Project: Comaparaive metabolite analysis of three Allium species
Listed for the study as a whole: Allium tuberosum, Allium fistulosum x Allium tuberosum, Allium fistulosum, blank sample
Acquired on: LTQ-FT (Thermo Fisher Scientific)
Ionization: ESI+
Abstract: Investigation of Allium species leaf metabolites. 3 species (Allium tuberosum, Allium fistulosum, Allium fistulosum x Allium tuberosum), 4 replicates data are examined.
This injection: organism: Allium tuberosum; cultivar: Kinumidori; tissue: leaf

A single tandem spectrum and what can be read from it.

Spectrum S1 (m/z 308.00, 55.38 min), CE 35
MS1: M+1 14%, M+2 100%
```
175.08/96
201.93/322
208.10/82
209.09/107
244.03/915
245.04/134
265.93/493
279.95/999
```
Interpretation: Likely inorganic or metal-containing ion. Confidence 0.80.
